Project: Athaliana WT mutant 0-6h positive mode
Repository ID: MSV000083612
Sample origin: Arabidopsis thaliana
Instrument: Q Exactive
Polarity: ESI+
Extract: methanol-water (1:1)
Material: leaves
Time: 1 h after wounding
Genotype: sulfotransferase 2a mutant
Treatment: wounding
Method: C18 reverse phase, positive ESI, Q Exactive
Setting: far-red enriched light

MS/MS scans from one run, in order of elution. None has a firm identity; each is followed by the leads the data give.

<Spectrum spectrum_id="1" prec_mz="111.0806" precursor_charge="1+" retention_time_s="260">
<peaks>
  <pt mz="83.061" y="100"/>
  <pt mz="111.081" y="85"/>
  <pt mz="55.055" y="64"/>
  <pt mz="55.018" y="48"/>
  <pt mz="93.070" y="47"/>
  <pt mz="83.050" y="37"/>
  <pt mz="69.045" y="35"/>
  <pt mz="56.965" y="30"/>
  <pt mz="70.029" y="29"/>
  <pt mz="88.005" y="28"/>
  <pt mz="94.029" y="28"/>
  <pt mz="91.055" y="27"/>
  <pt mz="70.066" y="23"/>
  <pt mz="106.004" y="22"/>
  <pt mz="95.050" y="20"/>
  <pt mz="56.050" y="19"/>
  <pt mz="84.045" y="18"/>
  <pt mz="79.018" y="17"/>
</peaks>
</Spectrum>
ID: Losses from the precursor: H2O to 93.070, C2H4 to 83.050, C4H8 to 55.018. Fragments with one fitting formula: 95.050 C6H7O+, 93.070 C7H9+, 83.061 C4H7N2+, 83.050 C5H7O+, 70.066 C4H8N+, 69.045 C3H5N2+, 56.050 C3H6N+, 55.055 C4H7+, 55.018 C3H3O+. Often a marker: 70.066 (proline immonium); isomers are possible. No confident formula. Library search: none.

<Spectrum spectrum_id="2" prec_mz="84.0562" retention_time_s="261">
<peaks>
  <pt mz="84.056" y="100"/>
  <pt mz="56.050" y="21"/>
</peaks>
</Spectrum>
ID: C3H6N3+; most likely C3H5N3 as [M+H]+. No structure assigned.

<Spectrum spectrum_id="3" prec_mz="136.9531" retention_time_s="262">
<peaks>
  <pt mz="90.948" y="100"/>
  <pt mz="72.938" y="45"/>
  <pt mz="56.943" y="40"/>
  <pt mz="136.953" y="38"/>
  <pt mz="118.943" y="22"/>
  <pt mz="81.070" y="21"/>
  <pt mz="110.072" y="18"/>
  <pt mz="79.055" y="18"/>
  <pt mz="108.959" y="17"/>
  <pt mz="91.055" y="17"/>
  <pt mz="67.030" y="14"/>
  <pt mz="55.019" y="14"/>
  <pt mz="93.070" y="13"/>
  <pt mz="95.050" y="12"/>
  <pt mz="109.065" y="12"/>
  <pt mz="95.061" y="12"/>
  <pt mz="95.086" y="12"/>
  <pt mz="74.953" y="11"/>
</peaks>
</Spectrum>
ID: Reads as inorganic or metal-containing ion.

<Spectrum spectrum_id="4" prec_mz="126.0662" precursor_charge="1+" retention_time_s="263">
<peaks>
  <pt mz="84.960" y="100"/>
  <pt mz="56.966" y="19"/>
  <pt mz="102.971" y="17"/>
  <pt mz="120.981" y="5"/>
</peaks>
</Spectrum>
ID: Tentative composition C5H8N3O+. Another ion of the same compound would help confirm this. Much of the strong signal is not assigned to this ion.

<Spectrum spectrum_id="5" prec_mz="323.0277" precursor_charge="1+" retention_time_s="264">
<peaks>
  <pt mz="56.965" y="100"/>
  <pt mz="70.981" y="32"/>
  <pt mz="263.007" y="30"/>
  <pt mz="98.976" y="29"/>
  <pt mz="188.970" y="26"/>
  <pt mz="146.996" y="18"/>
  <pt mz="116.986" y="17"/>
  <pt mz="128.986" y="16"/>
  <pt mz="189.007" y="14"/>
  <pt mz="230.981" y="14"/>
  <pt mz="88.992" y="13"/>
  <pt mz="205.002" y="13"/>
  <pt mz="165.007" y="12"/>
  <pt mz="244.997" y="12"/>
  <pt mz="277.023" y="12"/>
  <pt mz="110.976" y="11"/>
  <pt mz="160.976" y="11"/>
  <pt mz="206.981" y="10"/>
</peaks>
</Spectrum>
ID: Reads as calcium adduct ion (CaC9H15O10+).

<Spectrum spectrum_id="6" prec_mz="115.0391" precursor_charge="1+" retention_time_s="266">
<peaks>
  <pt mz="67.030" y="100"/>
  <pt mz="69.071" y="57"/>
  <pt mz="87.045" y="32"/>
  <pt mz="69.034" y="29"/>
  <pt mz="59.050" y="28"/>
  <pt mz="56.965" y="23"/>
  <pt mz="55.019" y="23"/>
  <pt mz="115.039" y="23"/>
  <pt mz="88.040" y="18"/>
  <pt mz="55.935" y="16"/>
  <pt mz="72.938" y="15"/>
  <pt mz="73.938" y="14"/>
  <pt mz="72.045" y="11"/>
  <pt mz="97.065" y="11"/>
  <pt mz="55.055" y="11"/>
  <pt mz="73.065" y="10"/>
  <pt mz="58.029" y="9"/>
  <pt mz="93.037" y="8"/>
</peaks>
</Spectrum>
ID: C5H7O3+; most likely C5H6O3 as [M+H]+. No structure assigned. Much of the strong signal is not assigned to this ion.

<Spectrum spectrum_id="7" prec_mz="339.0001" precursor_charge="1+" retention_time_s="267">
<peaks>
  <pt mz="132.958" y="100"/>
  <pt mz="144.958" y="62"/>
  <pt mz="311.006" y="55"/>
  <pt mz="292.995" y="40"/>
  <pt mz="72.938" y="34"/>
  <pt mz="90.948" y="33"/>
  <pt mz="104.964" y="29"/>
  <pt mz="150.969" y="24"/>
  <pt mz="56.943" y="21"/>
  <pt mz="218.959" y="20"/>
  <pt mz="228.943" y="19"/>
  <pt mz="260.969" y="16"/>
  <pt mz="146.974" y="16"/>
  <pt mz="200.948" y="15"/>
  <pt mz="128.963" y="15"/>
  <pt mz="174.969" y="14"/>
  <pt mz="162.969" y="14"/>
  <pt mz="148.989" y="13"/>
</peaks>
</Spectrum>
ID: Reads as inorganic or metal-containing ion.

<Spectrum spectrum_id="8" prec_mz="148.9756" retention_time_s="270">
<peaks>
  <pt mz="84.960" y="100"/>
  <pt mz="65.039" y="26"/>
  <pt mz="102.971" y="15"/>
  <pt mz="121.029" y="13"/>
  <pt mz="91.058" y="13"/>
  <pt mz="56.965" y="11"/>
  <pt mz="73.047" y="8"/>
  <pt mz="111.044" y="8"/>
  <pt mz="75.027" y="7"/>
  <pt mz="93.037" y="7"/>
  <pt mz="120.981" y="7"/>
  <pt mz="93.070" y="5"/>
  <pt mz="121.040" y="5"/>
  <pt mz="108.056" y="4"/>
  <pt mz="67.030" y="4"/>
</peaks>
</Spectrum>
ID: Losses from the precursor: CH2O2 to 102.971, CH2O2 + H2O to 84.960. No confident formula. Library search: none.

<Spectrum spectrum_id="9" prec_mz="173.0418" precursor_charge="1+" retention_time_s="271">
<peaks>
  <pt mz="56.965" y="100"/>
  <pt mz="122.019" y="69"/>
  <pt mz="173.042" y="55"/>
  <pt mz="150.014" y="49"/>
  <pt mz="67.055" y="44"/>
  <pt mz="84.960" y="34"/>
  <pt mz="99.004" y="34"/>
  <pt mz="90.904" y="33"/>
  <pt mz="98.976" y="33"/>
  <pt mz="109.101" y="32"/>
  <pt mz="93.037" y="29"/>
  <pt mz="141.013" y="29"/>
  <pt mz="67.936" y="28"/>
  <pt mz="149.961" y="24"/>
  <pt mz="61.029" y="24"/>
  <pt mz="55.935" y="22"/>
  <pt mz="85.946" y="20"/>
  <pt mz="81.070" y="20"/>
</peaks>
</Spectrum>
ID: Fragments with one fitting formula: 61.029 C2H5O2+. No confident formula. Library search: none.

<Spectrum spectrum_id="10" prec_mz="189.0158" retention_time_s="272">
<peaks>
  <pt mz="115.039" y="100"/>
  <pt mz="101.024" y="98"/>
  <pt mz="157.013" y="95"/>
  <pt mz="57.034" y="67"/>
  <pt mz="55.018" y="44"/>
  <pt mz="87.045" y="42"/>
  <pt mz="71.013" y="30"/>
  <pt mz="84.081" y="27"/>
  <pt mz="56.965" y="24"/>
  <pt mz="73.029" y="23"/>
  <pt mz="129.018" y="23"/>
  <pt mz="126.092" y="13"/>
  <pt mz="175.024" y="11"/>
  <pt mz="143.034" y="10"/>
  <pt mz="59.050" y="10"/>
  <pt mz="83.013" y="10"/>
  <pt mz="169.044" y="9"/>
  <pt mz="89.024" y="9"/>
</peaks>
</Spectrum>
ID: Fragments with one fitting formula: 101.024 C4H5O3+, 89.024 C3H5O3+, 83.013 C4H3O2+, 71.013 C3H3O2+, 55.018 C3H3O+. No confident formula. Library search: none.

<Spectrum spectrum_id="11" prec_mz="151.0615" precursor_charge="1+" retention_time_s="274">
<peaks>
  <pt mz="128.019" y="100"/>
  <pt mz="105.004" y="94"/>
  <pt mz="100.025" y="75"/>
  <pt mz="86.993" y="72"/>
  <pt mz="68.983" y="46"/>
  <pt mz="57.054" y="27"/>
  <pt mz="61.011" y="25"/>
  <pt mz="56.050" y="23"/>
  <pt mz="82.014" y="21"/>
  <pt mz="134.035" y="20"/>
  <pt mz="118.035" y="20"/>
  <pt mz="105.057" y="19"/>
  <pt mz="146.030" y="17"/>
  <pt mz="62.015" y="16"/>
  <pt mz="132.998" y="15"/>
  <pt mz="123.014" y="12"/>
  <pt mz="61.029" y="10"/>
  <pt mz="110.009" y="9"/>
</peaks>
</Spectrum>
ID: Tentative composition C5H12NO2S+. What was isolated is the M+1 isotope of that ion.

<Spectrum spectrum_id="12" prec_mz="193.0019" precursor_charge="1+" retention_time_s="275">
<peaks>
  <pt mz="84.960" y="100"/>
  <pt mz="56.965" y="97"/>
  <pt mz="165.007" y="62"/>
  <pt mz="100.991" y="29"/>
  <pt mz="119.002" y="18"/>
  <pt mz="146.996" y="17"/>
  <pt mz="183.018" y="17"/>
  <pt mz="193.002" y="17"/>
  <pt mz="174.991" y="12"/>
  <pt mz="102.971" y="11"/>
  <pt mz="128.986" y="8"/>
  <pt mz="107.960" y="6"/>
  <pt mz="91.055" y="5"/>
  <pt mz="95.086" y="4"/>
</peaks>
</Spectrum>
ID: Reads as calcium adduct ion (CaC4H9O6+).

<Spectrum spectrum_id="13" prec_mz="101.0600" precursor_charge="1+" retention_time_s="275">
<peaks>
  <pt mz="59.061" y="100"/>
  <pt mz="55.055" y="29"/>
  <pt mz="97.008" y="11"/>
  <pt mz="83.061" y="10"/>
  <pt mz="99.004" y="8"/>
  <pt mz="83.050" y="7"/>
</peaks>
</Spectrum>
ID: Tentative composition C5H9O2+. This spectrum alone may not be enough to confirm it. Much of the strong signal is not assigned to this ion.

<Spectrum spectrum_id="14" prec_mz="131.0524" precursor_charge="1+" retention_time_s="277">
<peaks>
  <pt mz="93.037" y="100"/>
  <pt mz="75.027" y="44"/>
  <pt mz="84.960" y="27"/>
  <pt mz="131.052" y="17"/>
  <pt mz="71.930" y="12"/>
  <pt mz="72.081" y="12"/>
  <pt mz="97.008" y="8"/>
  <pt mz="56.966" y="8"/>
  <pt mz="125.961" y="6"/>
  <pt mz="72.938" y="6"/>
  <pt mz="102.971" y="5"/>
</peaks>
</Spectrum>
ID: Tentative composition C6H11OS+. This spectrum alone may not be enough to confirm it.
Assigned peaks: 131.052 C6H11OS+ precursor | 93.037 C3H9OS+ | 75.027 C3H7S+

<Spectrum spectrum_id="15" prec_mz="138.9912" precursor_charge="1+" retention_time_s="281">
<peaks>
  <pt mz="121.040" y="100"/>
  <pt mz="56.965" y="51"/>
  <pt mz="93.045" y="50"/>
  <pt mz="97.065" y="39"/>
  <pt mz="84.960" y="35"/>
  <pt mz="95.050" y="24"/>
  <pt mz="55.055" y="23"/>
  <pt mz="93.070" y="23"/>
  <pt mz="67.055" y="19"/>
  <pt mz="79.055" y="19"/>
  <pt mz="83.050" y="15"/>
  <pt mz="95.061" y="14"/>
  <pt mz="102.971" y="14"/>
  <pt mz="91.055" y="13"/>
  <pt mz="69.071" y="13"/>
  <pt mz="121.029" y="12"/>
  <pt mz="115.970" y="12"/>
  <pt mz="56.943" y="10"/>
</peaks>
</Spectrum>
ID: Losses from the precursor: 2 H2O to 102.971, 3 H2O to 84.960. No confident formula. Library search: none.

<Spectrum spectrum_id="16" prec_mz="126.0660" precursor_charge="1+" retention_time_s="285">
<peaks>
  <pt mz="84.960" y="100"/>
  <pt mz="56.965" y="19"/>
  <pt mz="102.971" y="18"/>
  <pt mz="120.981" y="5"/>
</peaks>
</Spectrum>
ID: Tentative composition C5H8N3O+. Another ion of the same compound would help confirm this. Much of the strong signal is not assigned to this ion.

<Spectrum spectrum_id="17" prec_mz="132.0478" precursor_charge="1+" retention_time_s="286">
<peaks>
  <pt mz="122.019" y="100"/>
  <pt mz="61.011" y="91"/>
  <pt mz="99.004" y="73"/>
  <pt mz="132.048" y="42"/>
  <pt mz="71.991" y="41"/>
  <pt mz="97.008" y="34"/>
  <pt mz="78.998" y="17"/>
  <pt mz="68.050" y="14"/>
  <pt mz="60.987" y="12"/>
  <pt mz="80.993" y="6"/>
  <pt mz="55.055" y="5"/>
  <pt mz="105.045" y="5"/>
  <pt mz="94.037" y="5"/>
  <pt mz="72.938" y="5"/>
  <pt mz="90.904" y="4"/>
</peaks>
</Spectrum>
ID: Tentative composition C5H10NOS+.

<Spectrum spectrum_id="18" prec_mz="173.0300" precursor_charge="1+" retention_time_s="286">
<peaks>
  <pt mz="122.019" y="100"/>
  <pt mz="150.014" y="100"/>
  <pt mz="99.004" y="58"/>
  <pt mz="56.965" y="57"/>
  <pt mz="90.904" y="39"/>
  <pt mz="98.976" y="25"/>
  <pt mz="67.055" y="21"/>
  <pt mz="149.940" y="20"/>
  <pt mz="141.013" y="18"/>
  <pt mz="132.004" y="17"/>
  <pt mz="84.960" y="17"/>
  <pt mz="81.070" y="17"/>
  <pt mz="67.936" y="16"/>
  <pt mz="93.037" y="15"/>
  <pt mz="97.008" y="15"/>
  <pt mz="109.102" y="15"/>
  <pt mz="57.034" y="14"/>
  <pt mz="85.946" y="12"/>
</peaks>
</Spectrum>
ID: No confident formula. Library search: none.

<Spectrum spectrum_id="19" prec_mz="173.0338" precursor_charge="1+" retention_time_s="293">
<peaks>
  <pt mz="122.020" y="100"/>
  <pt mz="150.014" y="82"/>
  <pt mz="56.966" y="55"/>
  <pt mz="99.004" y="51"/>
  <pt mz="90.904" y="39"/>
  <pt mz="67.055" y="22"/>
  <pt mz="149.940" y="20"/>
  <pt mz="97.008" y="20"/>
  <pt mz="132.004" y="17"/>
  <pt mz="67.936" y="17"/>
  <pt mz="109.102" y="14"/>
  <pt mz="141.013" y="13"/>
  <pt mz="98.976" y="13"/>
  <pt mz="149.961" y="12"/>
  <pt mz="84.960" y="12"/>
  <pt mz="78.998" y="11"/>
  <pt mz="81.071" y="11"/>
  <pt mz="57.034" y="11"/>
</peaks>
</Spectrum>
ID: Fragments with one fitting formula: 57.034 C3H5O+. No confident formula. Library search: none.

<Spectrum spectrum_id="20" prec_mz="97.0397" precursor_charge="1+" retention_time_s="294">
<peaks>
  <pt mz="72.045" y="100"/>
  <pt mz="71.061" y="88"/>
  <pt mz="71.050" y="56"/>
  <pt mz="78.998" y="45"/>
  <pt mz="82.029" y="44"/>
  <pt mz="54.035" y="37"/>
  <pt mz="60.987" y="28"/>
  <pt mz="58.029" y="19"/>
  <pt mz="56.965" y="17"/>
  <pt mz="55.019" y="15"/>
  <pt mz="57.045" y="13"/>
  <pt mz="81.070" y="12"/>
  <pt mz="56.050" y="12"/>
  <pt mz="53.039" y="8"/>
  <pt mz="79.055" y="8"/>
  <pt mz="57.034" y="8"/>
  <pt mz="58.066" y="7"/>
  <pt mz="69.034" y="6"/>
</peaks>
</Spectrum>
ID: Tentative composition C4H5N2O+. Much of the strong signal is not assigned to this ion.

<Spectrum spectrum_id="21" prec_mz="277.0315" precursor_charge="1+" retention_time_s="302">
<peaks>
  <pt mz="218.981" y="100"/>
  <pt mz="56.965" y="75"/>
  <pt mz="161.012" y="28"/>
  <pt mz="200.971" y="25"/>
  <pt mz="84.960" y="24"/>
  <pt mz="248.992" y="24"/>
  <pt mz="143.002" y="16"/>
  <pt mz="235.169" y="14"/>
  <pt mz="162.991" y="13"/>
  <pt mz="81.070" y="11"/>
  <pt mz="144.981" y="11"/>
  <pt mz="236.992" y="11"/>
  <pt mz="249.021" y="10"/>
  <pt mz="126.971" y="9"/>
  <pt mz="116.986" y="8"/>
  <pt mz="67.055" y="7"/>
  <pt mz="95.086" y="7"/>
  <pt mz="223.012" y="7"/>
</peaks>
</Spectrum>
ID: Fragments with one fitting formula: 67.055 C5H7+. No confident formula. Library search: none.

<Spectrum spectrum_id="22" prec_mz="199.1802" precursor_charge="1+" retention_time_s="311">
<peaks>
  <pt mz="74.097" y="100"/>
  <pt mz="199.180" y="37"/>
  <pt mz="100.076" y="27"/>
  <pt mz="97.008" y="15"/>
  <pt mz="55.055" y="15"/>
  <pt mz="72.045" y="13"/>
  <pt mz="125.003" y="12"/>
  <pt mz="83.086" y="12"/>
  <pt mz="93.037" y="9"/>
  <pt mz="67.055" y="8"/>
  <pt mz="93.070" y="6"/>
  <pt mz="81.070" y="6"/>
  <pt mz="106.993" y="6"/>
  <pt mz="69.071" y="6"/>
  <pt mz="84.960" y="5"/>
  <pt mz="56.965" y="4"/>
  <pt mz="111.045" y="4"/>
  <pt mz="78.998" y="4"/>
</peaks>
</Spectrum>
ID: C11H23N2O+; most likely C11H22N2O as [M+H]+. No structure assigned. Class: Organic carbonic acids and derivatives.
Chance of each structure for C11H22N2O [M+H]+: 0.20 3-cyclohexyl-1,1-diethylurea, CCN(CC)C(=O)NC1CCCCC1 | 0.80 none of these
Assigned peaks: 199.180 C11H23N2O+ precursor | 100.076 C5H10NO+ | 93.070 C7H9+ | 83.086 C6H11+ | 81.070 C6H9+ | 74.097 C4H12N+ | 72.045 C3H6NO+ | 69.071 C5H9+ | 67.055 C5H7+ | 55.055 C4H7+

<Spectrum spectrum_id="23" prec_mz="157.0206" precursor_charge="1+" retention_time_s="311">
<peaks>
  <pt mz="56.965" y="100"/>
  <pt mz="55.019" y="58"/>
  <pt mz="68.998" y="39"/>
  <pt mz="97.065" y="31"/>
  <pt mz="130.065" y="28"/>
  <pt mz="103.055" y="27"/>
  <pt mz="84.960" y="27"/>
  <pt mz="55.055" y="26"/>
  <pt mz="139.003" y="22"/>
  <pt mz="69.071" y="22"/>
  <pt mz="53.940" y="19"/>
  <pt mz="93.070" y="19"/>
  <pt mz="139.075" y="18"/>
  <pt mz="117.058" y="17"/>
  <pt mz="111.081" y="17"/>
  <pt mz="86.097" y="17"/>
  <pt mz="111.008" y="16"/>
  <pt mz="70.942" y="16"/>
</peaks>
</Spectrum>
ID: No confident formula. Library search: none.

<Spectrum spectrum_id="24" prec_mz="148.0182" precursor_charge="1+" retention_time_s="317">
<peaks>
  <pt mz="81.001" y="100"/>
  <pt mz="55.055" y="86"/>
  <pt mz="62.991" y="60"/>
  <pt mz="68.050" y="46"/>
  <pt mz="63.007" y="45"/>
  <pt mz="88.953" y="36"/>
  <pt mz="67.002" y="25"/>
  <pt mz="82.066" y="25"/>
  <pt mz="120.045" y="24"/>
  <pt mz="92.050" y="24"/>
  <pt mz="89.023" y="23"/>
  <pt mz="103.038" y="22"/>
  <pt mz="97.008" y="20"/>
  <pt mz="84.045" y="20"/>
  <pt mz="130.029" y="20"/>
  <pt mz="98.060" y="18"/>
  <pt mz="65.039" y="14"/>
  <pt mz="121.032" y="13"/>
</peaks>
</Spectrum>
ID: Fragments with one fitting formula: 84.045 C4H6NO+, 68.050 C4H6N+, 65.039 C5H5+, 55.055 C4H7+. Often a marker: 84.045 (glutamate or glutamine fragment); isomers are possible. No confident formula. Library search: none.

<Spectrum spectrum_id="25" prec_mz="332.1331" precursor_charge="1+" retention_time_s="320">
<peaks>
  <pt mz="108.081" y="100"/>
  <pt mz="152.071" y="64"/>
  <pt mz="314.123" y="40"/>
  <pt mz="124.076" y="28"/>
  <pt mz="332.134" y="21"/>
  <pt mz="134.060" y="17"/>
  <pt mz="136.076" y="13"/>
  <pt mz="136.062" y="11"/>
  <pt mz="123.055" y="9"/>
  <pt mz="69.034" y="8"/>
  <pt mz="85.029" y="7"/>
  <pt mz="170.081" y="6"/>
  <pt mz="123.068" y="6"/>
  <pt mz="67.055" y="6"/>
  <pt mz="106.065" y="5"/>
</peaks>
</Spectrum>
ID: [M+H]+ of C14H21NO8; a weak lead is Pyridoxine + O-Hex, Cc1ncc(COC2OC(CO)C(O)C(O)C2O)c(CO)c1O or something close to it. Class: Pyridines and derivatives.
Chance of each structure for C14H21NO8 [M+H]+: 0.12 Pyridoxine + O-Hex, Cc1ncc(COC2OC(CO)C(O)C(O)C2O)c(CO)c1O | 0.06 Cc1ncc(COCC2OC(O)C(O)C(O)C2O)c(CO)c1O | 0.04 Cc1ncc(COC2(CO)OC(CO)C(O)C2O)c(CO)c1O | 0.78 none of these
Assigned peaks: 332.134 C14H22NO8+ precursor | 314.123 C14H20NO7+ | 170.081 C8H12NO3+ | 152.071 C8H10NO2+ | 136.076 C8H10NO+ | 136.062 C4H10NO4+ | 134.060 C8H8NO+ | 124.076 C7H10NO+ | 108.081 C7H10N+ | 106.065 C7H8N+ | 85.029 C4H5O2+ | 69.034 C4H5O+ | 67.055 C5H7+
